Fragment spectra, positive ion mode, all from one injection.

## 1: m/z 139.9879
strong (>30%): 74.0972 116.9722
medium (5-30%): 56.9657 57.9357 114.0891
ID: Likely inorganic or metal-containing ion. This scan alone may not settle the call. Observed at 195 s.

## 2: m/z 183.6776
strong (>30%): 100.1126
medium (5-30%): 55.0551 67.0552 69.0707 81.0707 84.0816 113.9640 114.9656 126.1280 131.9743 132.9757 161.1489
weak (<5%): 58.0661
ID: Formula: undetermined. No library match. Observed at 105 s.

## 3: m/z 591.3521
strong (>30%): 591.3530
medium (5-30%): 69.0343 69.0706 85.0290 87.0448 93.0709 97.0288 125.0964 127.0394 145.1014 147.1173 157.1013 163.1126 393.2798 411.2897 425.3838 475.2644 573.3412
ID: Best ion formula, uncertain: C33H51O9+. Class: Steroids and steroid derivatives. Observed at 112 s.
Possible structures for C33H50O9 [M+H]+ (probability): CC1CCC2(OC1)OC1CC3C4CC=C5CC(OC(=O)C(O)C(C)(CO)C(=O)O)C(O)CC5(C)C4CCC3(C)C1C2C: 12% | C=C(CCC1=C(C)C2C(CC3C4CC=C5CC(O)CC(O)C5(C)C4CCC32C)O1)COC1OC(CO)C(O)C(O)C1O: 3% | something else: 85%
Assigned peaks: 69.0343: C4H5O+ | 69.0706: C5H9+ | 85.0290: C4H5O2+ | 87.0448: C4H7O2+ | 93.0709: C7H9+ | 97.0288: C5H5O2+ | 125.0964: C8H13O+ | 127.0394: C6H7O3+ | 145.1014: C11H13+ | 147.1173: C11H15+ | 157.1013: C12H13+ | 163.1126: C11H15O+ | 393.2798: C27H37O2+ | 411.2897: C27H39O3+ | 573.3412: C33H49O8+ | 591.3530: C33H51O9+ precursor

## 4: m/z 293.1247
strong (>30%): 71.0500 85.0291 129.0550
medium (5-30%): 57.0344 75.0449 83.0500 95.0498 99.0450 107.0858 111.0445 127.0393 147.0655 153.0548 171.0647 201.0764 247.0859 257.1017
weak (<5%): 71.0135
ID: Best ion formula, uncertain: C12H21O8+. This scan alone may not settle the call. Observed at 146 s.
Assigned peaks: 57.0344: C3H5O+ | 71.0135: C3H3O2+ | 71.0500: C4H7O+ | 75.0449: C3H7O2+ | 83.0500: C5H7O+ | 85.0291: C4H5O2+ | 95.0498: C6H7O+ | 99.0450: C5H7O2+ | 107.0858: C8H11+ | 111.0445: C6H7O2+ | 127.0393: C6H7O3+ | 129.0550: C6H9O3+ | 147.0655: C6H11O4+ | 153.0548: C8H9O3+ | 171.0647: C8H11O4+ | 201.0764: C9H13O5+ | 257.1017: C12H17O6+

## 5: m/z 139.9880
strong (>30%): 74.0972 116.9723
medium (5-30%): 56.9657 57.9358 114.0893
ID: Likely inorganic or metal-containing ion. This scan alone may not settle the call. Observed at 202 s.

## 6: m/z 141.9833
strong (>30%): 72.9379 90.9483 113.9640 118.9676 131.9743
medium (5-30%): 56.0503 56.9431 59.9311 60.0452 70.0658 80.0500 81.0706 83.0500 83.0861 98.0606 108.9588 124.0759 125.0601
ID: Reads as chromium adduct ion (CrC2H6N2O2+). Observed at 217 s.

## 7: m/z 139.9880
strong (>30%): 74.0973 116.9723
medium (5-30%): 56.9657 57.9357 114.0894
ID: Likely inorganic or metal-containing ion. This scan alone may not settle the call. Observed at 187 s.

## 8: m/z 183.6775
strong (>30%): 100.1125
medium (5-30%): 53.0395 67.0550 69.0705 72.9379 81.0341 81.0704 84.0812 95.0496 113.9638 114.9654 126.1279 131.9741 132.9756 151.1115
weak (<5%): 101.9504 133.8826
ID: Formula: undetermined. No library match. Observed at 121 s.

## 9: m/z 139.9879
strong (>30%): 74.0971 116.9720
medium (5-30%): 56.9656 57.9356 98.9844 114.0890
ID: Likely inorganic or metal-containing ion. This scan alone may not settle the call. Observed at 210 s.

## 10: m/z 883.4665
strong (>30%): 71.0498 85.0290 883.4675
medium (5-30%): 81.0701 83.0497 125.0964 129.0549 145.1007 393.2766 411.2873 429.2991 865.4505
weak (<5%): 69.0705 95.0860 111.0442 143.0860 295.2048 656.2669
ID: Composition C45H71O17+; not identified further. This scan alone may not settle the call. Observed at 111 s.
Possible structures for C45H70O17 [M+H]+ (probability): CC1CCC2(OC1)OC1CC3C4C(=O)C=C5CC(OC6OC(CO)C(OC7OC(C)C(O)C(O)C7O)C(O)C6OC6OC(C)C(O)C(O)C6O)CCC5(C)C4CCC3(C)C1C2C: 16% | CC1CCC2(OC1)OC1CC3C4CC=C5CC(OC6OC(CO)C(OC7OC(C)C(O)C(O)C7O)C(O)C6OC6OC(C)C(O)C(O)C6O)CCC5(C)C4CC(=O)C3(C)C1C2C: 15% | CC(C(=O)CCC(C)CO)=C1C(=O)CC2C3CCC4=CC(OC5OC(CO)C(O)C(OC6OC(C)C(O)C(O)C6O)C5OC5OC(C)C(O)C(O)C5O)CCC4(C)C3CCC12C: 3% | something else: 66%
Assigned peaks: 69.0705: C5H9+ | 71.0498: C4H7O+ | 81.0701: C6H9+ | 83.0497: C5H7O+ | 85.0290: C4H5O2+ | 95.0860: C7H11+ | 111.0442: C6H7O2+ | 125.0964: C8H13O+ | 129.0549: C6H9O3+ | 143.0860: C11H11+ | 145.1007: C11H13+ | 295.2048: C21H27O+ | 429.2991: C27H41O4+ | 883.4675: C45H71O17+ precursor

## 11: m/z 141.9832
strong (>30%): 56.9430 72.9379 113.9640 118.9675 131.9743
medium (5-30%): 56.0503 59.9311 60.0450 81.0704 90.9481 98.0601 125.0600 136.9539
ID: Reads as chromium adduct ion (CrC2H6N2O2+). Observed at 209 s.

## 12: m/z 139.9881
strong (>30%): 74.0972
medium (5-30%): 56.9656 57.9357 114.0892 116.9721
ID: Likely inorganic or metal-containing ion. This scan alone may not settle the call. Observed at 179 s.

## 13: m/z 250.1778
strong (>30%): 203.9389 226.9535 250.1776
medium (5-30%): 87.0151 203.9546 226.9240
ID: Composition C13H25NNaO2+; not identified further. Another ion of the same compound would help confirm this. Observed at 184 s.

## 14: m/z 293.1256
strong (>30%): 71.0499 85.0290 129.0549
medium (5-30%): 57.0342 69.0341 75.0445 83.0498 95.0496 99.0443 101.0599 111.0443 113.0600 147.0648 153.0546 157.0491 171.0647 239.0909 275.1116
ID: Low-mass fragments fit 113.0600 C6H9O2+, 95.0496 C6H7O+, 85.0290 C4H5O2+, 83.0498 C5H7O+, 75.0445 C3H7O2+, 71.0499 C4H7O+, 69.0341 C4H5O+, 57.0342 C3H5O+. Ranked ion formulas (unconfirmed): C13H17N4O4+, score 0.46. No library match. Observed at 122 s.

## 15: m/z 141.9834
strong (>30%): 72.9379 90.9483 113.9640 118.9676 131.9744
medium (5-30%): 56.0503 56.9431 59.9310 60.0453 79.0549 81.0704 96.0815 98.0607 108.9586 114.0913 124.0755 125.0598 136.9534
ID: Reads as chromium adduct ion (CrC2H6N2O2+). Observed at 224 s.

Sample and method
Organism or sample type: Solanum tuberosum
Mass spectrometer: Orbitrap
This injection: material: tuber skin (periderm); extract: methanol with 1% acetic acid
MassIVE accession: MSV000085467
